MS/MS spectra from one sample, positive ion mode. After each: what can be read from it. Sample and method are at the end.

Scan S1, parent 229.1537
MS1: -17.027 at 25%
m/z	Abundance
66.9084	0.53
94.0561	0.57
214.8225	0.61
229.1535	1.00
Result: Tentative composition C11H21N2O3+. A better scan would help confirm this. RT = 533 s Energy setting: 35.

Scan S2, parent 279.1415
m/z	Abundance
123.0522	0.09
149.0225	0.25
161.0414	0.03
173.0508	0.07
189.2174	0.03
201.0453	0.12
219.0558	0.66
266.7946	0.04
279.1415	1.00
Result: Composition C11H20N4NaO3+; not identified further. Another ion of the same compound would help confirm this. The spectrum may be mixed. RT = 534 s Energy setting: 35.

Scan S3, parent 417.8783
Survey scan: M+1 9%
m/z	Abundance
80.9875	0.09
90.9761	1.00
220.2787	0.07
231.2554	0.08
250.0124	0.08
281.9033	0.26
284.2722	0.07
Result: Likely inorganic or metal-containing ion. A better scan would help confirm this. Estimated probability 0.78. RT = 534 s Energy setting: 35.

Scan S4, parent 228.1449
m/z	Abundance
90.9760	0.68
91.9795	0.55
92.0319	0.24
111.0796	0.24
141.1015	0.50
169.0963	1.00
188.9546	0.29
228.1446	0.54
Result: Tentative composition C9H18N5O2+. The spectrum may be mixed. RT = 534 s Energy setting: 35.

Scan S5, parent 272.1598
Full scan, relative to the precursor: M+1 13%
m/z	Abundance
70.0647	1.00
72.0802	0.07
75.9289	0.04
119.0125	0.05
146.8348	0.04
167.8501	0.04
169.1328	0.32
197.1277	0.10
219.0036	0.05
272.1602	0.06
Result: [M+H]+ of C12H21N3O4; probably Pro-Val-Gly, CC(C)C(NC(=O)C1CCCN1)C(=O)NCC(=O)O or a near isomer. Class: Carboxylic acids and derivatives. Estimated probability 0.80. RT = 534 s Energy setting: 35.
Peak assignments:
- 70.0647 = C4H8N+
- 72.0802 = C4H10N+
- 169.1328 = C9H17N2O+
- 197.1277 = C10H17N2O2+ (loss of C2H5NO2)
- 272.1602 = C12H22N3O4+ precursor
Chance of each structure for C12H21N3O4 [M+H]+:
- Pro-Val-Gly, CC(C)C(NC(=O)C1CCCN1)C(=O)NCC(=O)O: 0.80
- other: 0.20

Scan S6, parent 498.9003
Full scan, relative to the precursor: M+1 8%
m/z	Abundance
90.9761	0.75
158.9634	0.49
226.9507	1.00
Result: Likely salt cluster ion: C7H3O10F6Na6+. Estimated probability 0.96. RT = 534 s Energy setting: 35.

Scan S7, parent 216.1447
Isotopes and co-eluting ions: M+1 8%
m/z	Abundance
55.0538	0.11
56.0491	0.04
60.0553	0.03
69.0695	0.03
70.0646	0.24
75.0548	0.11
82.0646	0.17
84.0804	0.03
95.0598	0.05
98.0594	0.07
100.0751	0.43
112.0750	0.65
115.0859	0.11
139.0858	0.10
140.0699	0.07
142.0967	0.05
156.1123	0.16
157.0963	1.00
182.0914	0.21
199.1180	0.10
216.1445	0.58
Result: [M+H]+ of C8H17N5O2, probably NC(=O)CNC(=O)CCCCN=C(N)N. Class: Carboxylic acids and derivatives. Estimated probability 0.71. RT = 535 s Energy setting: 35.
Peak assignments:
- 55.0538 = C4H7+
- 56.0491 = C3H6N+
- 70.0646 = C4H8N+
- 75.0548 = C2H7N2O+
- 82.0646 = C5H8N+
- 95.0598 = C5H7N2+
- 98.0594 = C5H8NO+
- 100.0751 = C5H10NO+
- 112.0750 = C6H10NO+
- 115.0859 = C5H11N2O+
- 139.0858 = C7H11N2O+ (loss of CH7N3O)
- 142.0967 = C6H12N3O+ (loss of C2H6N2O)
- 156.1123 = C7H14N3O+ (loss of CH4N2O)
- 157.0963 = C7H13N2O2+ (loss of CH5N3)
- 199.1180 = C8H15N4O2+ (loss of NH3)
- 216.1445 = C8H18N5O2+ precursor
Chance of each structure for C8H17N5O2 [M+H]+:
- NC(=O)CNC(=O)CCCCN=C(N)N: 0.71
- NCC(=O)NC(C=O)CCCN=C(N)N: 0.05
- other: 0.24

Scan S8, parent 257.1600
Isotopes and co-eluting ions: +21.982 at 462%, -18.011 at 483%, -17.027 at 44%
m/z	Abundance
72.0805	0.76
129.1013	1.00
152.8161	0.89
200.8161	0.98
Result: Composition C11H21N4O3+; not identified further. A better scan would help confirm this. Some main peaks are unassigned, so the spectrum may be mixed. RT = 535 s Energy setting: 35.

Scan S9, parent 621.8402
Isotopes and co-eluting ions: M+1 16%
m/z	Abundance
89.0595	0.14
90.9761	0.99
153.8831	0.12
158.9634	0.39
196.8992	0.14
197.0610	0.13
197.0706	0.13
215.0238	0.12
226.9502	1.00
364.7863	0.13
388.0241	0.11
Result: Likely inorganic or metal-containing ion. Estimated probability 0.80. RT = 535 s Energy setting: 35.

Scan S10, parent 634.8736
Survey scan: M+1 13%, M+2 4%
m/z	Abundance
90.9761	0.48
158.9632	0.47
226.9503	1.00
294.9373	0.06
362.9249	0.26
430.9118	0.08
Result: Likely inorganic or metal-containing ion. Estimated probability 0.80. RT = 536 s Energy setting: 35.

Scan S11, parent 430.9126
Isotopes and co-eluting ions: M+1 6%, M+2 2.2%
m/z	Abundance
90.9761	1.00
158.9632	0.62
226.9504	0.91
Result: Likely salt cluster ion: C6H6O12Na7+. Estimated probability 0.84. RT = 536 s Energy setting: 35.

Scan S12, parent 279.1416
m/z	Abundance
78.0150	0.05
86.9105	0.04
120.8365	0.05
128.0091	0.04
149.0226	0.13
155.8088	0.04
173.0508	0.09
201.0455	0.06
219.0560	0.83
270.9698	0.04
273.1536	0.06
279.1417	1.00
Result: Composition C11H20N4NaO3+; not identified further. Another ion of the same compound would help confirm this. The spectrum may be mixed. RT = 537 s Energy setting: 35.

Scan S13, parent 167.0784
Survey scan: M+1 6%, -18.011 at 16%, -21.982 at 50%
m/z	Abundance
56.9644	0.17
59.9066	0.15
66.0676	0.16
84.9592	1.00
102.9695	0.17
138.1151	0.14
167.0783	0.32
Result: Likely inorganic or metal-containing ion. Estimated probability 0.80. RT = 539 s Energy setting: 35.

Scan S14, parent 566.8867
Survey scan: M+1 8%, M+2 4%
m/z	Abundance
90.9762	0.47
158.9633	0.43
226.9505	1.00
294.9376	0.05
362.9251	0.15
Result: Likely inorganic or metal-containing ion. Estimated probability 0.80. RT = 540 s Energy setting: 35.

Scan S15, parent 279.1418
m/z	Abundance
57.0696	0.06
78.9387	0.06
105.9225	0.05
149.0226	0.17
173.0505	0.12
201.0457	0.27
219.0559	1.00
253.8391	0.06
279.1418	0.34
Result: Composition C11H20N4NaO3+; not identified further. Another ion of the same compound would help confirm this. The spectrum may be mixed. RT = 540 s Energy setting: 35.

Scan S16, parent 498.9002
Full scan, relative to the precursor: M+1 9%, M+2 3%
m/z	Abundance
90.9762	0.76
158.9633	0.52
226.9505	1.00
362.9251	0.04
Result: Likely salt cluster ion: C7H3O10F6Na6+. Estimated probability 0.96. RT = 540 s Energy setting: 35.

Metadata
Organism: Homo sapiens
MS platform: Obitrap ID-X Tribrid
Material: tibial bone
Decomposition stage: Fresh
Method: HILIC, positive ESI, metabolomics
Clinical group: deceased body donor
Time: 2-10 days (fresh, pre-placement)
Study: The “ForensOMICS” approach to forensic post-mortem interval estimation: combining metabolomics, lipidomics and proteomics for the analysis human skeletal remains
